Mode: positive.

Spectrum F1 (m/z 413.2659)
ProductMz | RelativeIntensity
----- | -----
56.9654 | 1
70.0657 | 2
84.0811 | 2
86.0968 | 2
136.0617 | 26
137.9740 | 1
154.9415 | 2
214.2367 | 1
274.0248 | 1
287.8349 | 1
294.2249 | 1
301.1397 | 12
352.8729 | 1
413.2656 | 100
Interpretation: Ion formula probably C24H38NaO4+. A better scan would help confirm this. Retention time: 2.1 min.

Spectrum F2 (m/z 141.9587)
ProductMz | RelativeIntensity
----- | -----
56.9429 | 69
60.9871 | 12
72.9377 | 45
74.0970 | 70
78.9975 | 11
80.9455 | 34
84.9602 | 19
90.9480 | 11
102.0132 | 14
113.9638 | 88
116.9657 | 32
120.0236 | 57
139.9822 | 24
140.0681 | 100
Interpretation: Reads as iron adduct ion (FeC3H4NO2+). Confidence 0.97. Retention time: 2.1 min.

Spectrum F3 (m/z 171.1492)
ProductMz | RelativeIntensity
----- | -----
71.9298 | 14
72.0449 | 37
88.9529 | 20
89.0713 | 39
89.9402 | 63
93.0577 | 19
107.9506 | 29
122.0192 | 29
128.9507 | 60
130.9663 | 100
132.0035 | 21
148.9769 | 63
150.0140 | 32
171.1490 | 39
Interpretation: Ion formula probably C9H19N2O+. A better scan would help confirm this. Some main peaks are unassigned, so the spectrum may be mixed. Retention time: 2.1 min.

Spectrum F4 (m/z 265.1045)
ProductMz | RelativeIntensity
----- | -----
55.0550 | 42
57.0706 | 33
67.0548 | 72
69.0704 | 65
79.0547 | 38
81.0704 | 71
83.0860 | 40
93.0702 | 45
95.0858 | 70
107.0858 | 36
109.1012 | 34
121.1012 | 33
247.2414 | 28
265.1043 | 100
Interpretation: Small ions: 121.1012 C9H13+, 109.1012 C8H13+, 107.0858 C8H11+, 95.0858 C7H11+, 93.0702 C7H9+, 83.0860 C6H11+, 81.0704 C6H9+, 79.0547 C6H7+, 69.0704 C5H9+, 67.0548 C5H7+, 57.0706 C4H9+, 55.0550 C4H7+. No confident formula. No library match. Retention time: 2.1 min.

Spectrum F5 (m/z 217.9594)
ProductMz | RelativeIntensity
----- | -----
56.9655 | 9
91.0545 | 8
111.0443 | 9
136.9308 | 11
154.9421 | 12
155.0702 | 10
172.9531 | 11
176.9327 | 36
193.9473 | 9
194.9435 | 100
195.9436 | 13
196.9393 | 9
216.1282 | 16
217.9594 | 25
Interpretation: Reads as inorganic or metal-containing ion. A better scan would help confirm this. Confidence 0.78. Retention time: 2.1 min.

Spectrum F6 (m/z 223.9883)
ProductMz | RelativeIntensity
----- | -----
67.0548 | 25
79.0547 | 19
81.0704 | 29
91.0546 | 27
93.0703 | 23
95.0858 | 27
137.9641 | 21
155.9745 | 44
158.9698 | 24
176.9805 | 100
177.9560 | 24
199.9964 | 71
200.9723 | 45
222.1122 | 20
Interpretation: Reads as iron adduct ion (FeC8H7N3Na+). A better scan would help confirm this. Confidence 0.92. Retention time: 2.1 min.

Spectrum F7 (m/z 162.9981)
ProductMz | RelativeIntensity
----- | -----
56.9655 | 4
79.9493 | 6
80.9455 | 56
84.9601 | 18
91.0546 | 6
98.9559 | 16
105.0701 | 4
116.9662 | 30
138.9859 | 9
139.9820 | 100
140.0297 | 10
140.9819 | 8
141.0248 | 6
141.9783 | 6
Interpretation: Reads as inorganic or metal-containing ion. Confidence 0.80. Retention time: 2.1 min.

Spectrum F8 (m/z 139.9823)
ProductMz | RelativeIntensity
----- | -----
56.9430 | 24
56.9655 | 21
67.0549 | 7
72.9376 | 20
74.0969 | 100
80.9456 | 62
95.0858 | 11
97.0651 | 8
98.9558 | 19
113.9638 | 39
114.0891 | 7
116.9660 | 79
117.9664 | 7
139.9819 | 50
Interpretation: Reads as inorganic or metal-containing ion. Confidence 0.80. Retention time: 2.1 min.

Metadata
Organism: Mus musculus
Acquired on: Q Exactive
Sample: material: heart slices; method: C8 column, positive mode, Q Exactive; extract: dichloromethane-methanol (3:1)
Dataset: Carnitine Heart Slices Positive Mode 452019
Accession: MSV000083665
